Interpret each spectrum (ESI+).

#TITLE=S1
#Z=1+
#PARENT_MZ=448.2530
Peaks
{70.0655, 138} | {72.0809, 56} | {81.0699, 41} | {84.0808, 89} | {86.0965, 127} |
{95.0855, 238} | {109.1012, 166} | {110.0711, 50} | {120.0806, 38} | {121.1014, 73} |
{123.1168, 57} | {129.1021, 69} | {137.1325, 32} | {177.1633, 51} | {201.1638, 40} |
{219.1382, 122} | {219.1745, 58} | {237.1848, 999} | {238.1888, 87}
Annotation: Small ions: 129.1021 C6H13N2O+, 123.1168 C9H15+, 121.1014 C9H13+, 109.1012 C8H13+, 95.0855 C7H11+, 86.0965 C5H12N+, 84.0808 C5H10N+, 72.0809 C4H10N+, 70.0655 C4H8N+. RT 4.0 min.

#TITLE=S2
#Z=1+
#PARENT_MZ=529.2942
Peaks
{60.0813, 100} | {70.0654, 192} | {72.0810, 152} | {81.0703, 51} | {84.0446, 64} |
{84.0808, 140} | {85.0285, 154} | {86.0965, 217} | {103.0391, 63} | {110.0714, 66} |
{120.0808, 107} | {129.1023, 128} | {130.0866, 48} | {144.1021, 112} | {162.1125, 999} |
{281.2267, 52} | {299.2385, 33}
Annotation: Candidate ion formulas, none certain: C26H45N2O7S+ (score 0.58, explains 93%). Under C26H45N2O7S+: peaks explained: 281.2267 C21H29+, 162.1125 C7H16NO3+, 144.1021 C7H14NO2+, 130.0866 C6H12NO2+, 129.1023 C6H13N2O+, 120.0808 C8H10N+, 103.0391 C4H7O3+, 86.0965 C5H12N+, 85.0285 C4H5O2+, 84.0808 C5H10N+, 84.0446 C4H6NO+, 81.0703 C6H9+, 72.0810 C4H10N+, 70.0654 C4H8N+, 60.0813 C3H10N+. RT 4.0 min.

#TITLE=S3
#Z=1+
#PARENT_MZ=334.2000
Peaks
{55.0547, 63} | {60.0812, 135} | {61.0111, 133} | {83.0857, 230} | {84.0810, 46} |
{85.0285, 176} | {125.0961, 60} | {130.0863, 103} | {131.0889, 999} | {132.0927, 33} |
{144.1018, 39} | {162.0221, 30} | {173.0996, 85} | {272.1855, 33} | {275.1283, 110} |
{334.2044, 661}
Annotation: Small ions: 130.0863 C6H12NO2+, 125.0961 C8H13O+, 85.0285 C4H5O2+, 83.0857 C6H11+, 60.0812 C3H10N+, 55.0547 C4H7+. RT 4.1 min.

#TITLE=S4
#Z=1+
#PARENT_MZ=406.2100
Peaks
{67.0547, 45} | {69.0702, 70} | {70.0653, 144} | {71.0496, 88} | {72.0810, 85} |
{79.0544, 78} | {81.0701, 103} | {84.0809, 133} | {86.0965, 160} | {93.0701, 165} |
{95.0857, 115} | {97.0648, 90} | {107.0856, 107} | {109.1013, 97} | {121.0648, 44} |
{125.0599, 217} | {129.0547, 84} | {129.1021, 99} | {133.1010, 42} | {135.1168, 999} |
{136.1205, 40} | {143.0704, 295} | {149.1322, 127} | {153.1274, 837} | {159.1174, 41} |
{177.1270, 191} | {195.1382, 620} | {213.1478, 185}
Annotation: Small ions: 153.1274 C10H17O+, 149.1322 C11H17+, 143.0704 C7H11O3+, 135.1168 C10H15+, 129.1021 C6H13N2O+, 129.0547 C6H9O3+, 125.0599 C7H9O2+, 109.1013 C8H13+, 107.0856 C8H11+, 97.0648 C6H9O+, 95.0857 C7H11+, 93.0701 C7H9+, 86.0965 C5H12N+, 84.0809 C5H10N+, 81.0701 C6H9+, 79.0544 C6H7+, 72.0810 C4H10N+, 71.0496 C4H7O+, 70.0653 C4H8N+, 69.0702 C5H9+. RT 4.1 min.

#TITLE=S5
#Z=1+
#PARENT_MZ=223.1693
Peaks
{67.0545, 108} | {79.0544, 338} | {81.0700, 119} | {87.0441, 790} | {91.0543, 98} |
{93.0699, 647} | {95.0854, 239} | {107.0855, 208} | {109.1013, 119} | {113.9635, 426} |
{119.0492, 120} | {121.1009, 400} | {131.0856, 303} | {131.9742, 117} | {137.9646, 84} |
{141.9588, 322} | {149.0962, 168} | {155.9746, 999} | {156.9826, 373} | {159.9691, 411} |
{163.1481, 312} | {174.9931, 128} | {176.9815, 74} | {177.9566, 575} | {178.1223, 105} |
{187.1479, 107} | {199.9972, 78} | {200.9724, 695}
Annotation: The ion is C14H23O2+. Some main peaks are unassigned, so the spectrum may be mixed. RT 4.1 min.

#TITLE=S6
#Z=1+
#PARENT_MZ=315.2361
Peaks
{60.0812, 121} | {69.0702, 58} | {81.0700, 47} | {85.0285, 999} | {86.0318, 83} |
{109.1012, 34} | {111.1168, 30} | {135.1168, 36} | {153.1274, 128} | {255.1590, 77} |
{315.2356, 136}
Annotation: Small ions: 153.1274 C10H17O+, 85.0285 C4H5O2+, 69.0702 C5H9+, 60.0812 C3H10N+. RT 4.1 min.

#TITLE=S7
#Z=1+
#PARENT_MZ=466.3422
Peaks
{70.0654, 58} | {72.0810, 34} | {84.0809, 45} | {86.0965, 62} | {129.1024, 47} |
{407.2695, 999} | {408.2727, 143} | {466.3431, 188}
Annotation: Tentative composition C29H44N3O2+. RT 4.1 min.
Peaks: 466.3431 C29H44N3O2+ precursor; 407.2695 C26H35N2O2+; 129.1024 C6H13N2O+; 86.0965 C5H12N+; 84.0809 C5H10N+; 70.0654 C4H8N+

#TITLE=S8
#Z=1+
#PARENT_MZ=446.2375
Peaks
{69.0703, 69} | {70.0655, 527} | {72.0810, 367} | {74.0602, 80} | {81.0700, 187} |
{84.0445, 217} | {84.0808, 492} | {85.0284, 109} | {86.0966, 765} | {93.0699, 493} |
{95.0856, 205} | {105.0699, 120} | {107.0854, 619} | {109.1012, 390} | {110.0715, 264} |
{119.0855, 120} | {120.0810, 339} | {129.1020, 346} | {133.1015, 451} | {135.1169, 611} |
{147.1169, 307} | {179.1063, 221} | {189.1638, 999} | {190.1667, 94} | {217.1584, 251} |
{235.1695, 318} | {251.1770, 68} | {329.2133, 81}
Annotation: Tentative composition C21H36NO9+. RT 4.1 min.
Peaks: 235.1695 C15H23O2+; 217.1584 C15H21O+; 189.1638 C14H21+; 179.1063 C11H15O2+; 147.1169 C11H15+; 135.1169 C10H15+; 133.1015 C10H13+; 119.0855 C9H11+; 109.1012 C8H13+; 107.0854 C8H11+; 105.0699 C8H9+; 95.0856 C7H11+; 93.0699 C7H9+; 85.0284 C4H5O2+; 81.0700 C6H9+; 69.0703 C5H9+

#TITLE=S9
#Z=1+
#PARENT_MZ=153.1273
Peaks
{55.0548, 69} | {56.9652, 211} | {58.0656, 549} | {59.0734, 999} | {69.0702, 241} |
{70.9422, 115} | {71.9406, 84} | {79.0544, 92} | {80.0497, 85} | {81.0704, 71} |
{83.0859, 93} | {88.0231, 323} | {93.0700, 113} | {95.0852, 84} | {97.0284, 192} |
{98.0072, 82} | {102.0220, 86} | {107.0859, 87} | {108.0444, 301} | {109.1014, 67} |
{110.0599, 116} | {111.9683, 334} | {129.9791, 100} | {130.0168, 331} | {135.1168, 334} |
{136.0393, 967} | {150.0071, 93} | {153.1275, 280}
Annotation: Tentative composition C10H17O+. Some main peaks are unassigned, so the spectrum may be mixed. RT 4.1 min.

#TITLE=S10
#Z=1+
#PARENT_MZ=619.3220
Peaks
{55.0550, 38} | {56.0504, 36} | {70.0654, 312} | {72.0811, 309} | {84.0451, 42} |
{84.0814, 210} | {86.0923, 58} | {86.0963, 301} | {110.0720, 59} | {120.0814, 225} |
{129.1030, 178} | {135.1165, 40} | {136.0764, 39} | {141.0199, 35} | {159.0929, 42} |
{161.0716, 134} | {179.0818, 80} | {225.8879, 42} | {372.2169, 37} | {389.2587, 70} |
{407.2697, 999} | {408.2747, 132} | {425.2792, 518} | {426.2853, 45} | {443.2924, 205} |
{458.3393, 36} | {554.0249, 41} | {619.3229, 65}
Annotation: Small ions: 120.0814 C8H10N+, 86.0963 C5H12N+, 84.0814 C5H10N+, 72.0811 C4H10N+, 70.0654 C4H8N+. RT 4.2 min.

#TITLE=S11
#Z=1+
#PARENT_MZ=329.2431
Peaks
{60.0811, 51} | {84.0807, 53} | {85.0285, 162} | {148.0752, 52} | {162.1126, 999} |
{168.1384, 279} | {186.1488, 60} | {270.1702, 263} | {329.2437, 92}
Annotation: Tentative composition C17H33N2O4+. RT 4.2 min.
Structure candidates for C17H32N2O4 [M+H]+, most likely first: 9% C[N+](C)(C)CC(CC(=O)[O-])OC(=O)CC1(CCN)CCCCC1 (in silico); 5% CCCCCCCC(=N)CC(=O)OC(CC(=O)[O-])C[N+](C)(C)C (in silico); 86% something else
Peaks: 329.2437 C17H33N2O4+ precursor; 270.1702 C14H24NO4+; 186.1488 C10H20NO2+; 168.1384 C10H18NO+; 162.1126 C7H16NO3+; 148.0752 C9H10NO+; 85.0285 C4H5O2+; 84.0807 C5H10N+; 60.0811 C3H10N+

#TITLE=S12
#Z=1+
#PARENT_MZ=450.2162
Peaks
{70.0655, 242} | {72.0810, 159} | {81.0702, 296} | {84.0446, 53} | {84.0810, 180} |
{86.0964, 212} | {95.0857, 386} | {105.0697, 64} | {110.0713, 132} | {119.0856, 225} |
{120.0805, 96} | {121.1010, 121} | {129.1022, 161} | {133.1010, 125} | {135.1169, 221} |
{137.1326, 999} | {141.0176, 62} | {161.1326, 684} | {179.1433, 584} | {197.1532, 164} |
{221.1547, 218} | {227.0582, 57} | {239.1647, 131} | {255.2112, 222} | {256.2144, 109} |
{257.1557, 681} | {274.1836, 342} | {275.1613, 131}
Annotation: Mass differences fit C6H8O6 to 274.1836. Small ions: 161.1326 C12H17+, 137.1326 C10H17+, 135.1169 C10H15+, 133.1010 C10H13+, 129.1022 C6H13N2O+, 121.1010 C9H13+, 120.0805 C8H10N+, 119.0856 C9H11+, 110.0713 C5H8N3+, 105.0697 C8H9+, 95.0857 C7H11+, 86.0964 C5H12N+, 84.0810 C5H10N+, 84.0446 C4H6NO+, 81.0702 C6H9+, 72.0810 C4H10N+, 70.0655 C4H8N+. RT 4.2 min.

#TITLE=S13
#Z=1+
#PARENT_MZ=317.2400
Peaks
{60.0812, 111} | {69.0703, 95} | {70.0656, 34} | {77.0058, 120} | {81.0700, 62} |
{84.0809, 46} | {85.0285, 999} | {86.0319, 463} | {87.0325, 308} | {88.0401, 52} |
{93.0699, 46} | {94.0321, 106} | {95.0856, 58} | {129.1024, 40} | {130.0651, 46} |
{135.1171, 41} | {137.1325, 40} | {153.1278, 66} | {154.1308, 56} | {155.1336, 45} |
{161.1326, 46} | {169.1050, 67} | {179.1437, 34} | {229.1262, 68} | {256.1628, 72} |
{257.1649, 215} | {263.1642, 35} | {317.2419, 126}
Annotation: Small ions: 95.0856 C7H11+, 85.0285 C4H5O2+, 81.0700 C6H9+, 69.0703 C5H9+, 60.0812 C3H10N+. RT 4.3 min.

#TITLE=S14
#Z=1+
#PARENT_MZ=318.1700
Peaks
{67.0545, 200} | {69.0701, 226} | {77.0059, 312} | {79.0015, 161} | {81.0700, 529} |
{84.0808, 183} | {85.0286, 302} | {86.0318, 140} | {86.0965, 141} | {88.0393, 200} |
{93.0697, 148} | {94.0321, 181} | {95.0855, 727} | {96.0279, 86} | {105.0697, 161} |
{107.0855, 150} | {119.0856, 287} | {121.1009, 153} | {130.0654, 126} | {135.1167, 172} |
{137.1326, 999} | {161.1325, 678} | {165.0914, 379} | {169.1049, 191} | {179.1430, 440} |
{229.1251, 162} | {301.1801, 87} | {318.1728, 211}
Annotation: Candidate ion formulas, none certain: C18H24NO4+ (score 0.81, explains 80%). Under C18H24NO4+: fragments: 179.1430 C12H19O+, 165.0914 C10H13O2+, 161.1325 C12H17+, 137.1326 C10H17+, 135.1167 C10H15+, 121.1009 C9H13+, 119.0856 C9H11+, 107.0855 C8H11+, 105.0697 C8H9+, 95.0855 C7H11+, 93.0697 C7H9+, 85.0286 C4H5O2+, 81.0700 C6H9+, 69.0701 C5H9+, 67.0545 C5H7+. RT 4.3 min.

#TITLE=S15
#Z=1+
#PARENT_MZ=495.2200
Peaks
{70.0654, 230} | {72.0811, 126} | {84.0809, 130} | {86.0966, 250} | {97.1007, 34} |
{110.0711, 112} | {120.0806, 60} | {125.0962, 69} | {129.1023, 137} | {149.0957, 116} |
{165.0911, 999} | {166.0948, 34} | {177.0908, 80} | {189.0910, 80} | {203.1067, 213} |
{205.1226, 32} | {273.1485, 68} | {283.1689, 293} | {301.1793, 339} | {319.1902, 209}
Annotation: Small ions: 129.1023 C6H13N2O+, 125.0962 C8H13O+, 120.0806 C8H10N+, 110.0711 C5H8N3+, 86.0966 C5H12N+, 84.0809 C5H10N+, 72.0811 C4H10N+, 70.0654 C4H8N+. RT 4.3 min.

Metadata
Species: Homo sapiens
Mass spectrometer: Q Exactive
Preparation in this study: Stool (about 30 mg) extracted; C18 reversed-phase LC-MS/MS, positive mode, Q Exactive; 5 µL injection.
Sample metadata: method: C18 reversed-phase, positive mode, Q Exactive; clinical group: inflammatory bowel disease; material: feces
Dataset: SEED - Hyperbaric
Keywords: stool
Accession: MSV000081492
